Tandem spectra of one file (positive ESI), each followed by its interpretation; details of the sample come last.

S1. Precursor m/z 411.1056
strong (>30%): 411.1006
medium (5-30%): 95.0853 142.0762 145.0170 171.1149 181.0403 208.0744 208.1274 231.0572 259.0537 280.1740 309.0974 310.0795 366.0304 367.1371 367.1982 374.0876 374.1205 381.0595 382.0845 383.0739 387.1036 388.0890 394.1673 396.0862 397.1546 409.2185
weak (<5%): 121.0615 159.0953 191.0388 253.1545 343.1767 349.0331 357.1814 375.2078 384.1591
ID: Precursor loses C2H4 to 383.0739. Fragments with one fitting formula: 95.0853 C7H11+. Eluted at 4.6 min.

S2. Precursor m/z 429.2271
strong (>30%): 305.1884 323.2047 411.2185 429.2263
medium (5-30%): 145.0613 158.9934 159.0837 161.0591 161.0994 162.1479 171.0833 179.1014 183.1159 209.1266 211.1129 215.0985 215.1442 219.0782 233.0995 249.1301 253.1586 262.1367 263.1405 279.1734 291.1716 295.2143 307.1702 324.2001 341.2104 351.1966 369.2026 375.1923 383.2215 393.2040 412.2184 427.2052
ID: Ion formula C25H33O6+; adduct and structure open. Eluted at 4.6 min.

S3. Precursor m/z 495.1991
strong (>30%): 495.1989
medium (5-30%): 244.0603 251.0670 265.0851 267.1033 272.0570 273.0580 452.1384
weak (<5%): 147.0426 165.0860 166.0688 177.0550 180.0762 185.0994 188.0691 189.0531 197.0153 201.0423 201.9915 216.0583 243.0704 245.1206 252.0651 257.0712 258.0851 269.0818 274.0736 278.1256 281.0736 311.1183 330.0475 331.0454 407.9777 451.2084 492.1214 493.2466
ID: Ion formula probably C26H32NaO8+. This scan alone may not settle the call. Eluted at 4.6 min.

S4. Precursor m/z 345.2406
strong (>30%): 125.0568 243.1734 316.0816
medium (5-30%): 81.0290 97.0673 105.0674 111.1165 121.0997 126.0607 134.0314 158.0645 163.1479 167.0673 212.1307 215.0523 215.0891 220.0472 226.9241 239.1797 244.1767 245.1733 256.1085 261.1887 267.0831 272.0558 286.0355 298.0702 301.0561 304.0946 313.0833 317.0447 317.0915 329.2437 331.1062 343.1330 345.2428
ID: Ion formula probably C20H34NaO3+. Some main peaks are unassigned, so the spectrum may be mixed. Eluted at 4.6 min.

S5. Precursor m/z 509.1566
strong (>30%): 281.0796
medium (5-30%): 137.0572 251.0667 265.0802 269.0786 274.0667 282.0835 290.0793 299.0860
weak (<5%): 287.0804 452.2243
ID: Likely formula C29H26O7 ([M+Na]+, ion C29H26NaO7+). This scan alone may not settle the call. Confidence 0.84. Eluted at 4.7 min.
Assigned peaks: 137.0572: C6H10NaO2+ | 251.0667: C14H12NaO3+ | 269.0786: C14H14NaO4+

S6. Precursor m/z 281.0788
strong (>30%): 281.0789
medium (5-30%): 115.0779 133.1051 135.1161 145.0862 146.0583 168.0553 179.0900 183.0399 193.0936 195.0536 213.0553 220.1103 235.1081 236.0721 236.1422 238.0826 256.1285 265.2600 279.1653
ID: Ion formula probably C15H14NaO4+. This scan alone may not settle the call. Eluted at 4.5 min.

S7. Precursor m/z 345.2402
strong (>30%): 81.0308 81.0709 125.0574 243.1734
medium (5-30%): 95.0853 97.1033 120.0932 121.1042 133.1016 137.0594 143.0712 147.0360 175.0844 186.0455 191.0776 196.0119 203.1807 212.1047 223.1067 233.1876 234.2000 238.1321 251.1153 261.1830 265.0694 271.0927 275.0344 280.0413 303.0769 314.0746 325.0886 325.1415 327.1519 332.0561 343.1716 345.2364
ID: Ion formula probably C20H34NaO3+. Eluted at 4.5 min.

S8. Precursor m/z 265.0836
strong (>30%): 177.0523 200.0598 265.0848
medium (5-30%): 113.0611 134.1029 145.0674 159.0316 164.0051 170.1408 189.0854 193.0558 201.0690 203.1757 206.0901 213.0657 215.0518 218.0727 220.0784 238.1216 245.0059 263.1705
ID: Ion formula C15H14NaO3+; adduct and structure open. Another ion of the same compound would help confirm this. Eluted at 4.5 min.

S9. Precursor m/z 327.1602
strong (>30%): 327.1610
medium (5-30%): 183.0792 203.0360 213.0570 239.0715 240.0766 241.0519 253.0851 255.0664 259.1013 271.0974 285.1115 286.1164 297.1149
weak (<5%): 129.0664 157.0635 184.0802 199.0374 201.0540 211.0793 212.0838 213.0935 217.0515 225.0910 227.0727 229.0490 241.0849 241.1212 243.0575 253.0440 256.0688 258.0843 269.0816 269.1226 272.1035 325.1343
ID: Ion formula probably C20H23O4+. This scan alone may not settle the call. Eluted at 4.8 min.

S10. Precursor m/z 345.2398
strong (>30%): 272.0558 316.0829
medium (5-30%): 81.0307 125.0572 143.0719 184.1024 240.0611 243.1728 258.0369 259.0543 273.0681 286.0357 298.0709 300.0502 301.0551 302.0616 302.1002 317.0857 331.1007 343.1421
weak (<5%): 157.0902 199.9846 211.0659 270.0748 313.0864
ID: Ion formula probably C20H34NaO3+. This scan alone may not settle the call. Some main peaks are unassigned, so the spectrum may be mixed. Eluted at 4.6 min.

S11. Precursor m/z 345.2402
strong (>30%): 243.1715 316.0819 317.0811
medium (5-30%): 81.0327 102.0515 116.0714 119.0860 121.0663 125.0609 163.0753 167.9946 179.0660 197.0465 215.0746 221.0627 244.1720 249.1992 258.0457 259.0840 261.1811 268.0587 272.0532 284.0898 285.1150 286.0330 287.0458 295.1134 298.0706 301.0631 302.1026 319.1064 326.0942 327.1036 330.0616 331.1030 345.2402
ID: Ion formula probably C20H34NaO3+. This scan alone may not settle the call. Some main peaks are unassigned, so the spectrum may be mixed. Eluted at 4.6 min.

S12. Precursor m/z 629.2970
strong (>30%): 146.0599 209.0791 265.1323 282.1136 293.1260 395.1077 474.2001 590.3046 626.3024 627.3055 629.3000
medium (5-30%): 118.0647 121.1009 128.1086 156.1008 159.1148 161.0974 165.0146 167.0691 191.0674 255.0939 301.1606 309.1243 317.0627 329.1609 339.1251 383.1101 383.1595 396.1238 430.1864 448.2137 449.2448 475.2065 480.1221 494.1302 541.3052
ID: Ion formula probably C35H41N4O7+. Confidence 0.58. Eluted at 4.5 min.
Assigned peaks: 118.0647: C8H8N+ | 121.1009: C9H13+ | 146.0599: C9H8NO+ | 165.0146: C3H5N2O6+ | 167.0691: C7H9N3O2+• | 209.0791: C9H11N3O3+• | 255.0939: C6H15N4O7+ | 265.1323: C17H17N2O+ | 282.1136: C17H16NO3+ | 293.1260: C15H19NO5+• | 309.1243: C18H17N2O3+ | 317.0627: C14H11N3O6+• | 339.1251: C21H15N4O+ | 383.1101: C19H17N3O6+• | 383.1595: C21H23N2O5+ | 396.1238: C25H18NO4+ | 430.1864: C23H28NO7+ | 448.2137: C27H30NO5+ | 449.2448: C27H33N2O4+ | 474.2001: C27H28N3O5+ | 541.3052: C34H41N2O4+ loss of CN2O3 | 629.3000: C35H41N4O7+ precursor

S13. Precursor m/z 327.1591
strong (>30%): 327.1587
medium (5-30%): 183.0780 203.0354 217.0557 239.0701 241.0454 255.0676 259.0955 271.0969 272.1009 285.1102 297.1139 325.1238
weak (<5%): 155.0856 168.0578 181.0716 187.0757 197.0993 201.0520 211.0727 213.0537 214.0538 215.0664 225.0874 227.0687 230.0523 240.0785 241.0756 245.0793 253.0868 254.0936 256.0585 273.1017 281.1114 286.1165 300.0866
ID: Ion formula probably C20H23O4+. This scan alone may not settle the call. Eluted at 4.7 min.

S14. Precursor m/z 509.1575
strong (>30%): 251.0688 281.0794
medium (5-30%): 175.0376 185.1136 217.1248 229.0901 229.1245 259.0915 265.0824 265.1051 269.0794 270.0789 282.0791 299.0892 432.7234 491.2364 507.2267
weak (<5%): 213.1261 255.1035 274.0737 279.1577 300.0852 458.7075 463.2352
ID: Likely formula C29H26O7 ([M+Na]+, ion C29H26NaO7+). This scan alone may not settle the call. Confidence 0.86. Eluted at 4.6 min.
Assigned peaks: 251.0688: C14H12NaO3+ | 265.0824: C15H14NaO3+ | 269.0794: C14H14NaO4+ | 281.0794: C15H14NaO4+ | 299.0892: C15H16NaO5+

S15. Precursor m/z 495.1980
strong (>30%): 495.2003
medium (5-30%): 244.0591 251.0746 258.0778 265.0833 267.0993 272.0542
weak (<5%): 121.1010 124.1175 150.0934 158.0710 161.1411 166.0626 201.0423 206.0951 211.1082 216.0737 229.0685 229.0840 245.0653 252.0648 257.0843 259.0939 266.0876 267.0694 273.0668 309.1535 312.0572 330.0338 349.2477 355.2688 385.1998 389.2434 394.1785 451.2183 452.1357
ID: Ion formula probably C26H32NaO8+. This scan alone may not settle the call. Confidence 0.78. Eluted at 4.6 min.
Assigned peaks: 121.1010: C9H13+ | 158.0710: C9H11NaO+• | 166.0626: C9H10O3+• | 229.0685: C8H14NaO6+ | 229.0840: C12H14NaO3+ | 251.0746: C7H16NaO8+ | 259.0939: C13H16NaO4+ | 265.0833: C15H14NaO3+ | 267.0993: C15H16NaO3+ | 309.1535: C13H25O8+ | 394.1785: C24H26O5+• | 495.2003: C26H32NaO8+ precursor

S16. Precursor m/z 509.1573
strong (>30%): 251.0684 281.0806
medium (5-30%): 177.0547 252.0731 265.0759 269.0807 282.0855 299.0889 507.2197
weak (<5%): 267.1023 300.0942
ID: Ion formula probably C29H26NaO7+. Another ion of the same compound would help confirm this. Confidence 0.54. Eluted at 4.5 min.
Assigned peaks: 177.0547: C10H9O3+ | 251.0684: C14H12NaO3+ | 267.1023: C17H15O3+ | 269.0807: C16H13O4+ | 281.0806: C17H13O4+ | 299.0889: C15H16NaO5+

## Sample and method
Organism or sample type: Citrus sinensis
Mass spectrometer: maXis 4G
Preparation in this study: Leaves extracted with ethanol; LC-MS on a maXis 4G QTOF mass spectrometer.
Material: leaf
Method: maXis 4G LC-MS
Extract: ethanol
Study: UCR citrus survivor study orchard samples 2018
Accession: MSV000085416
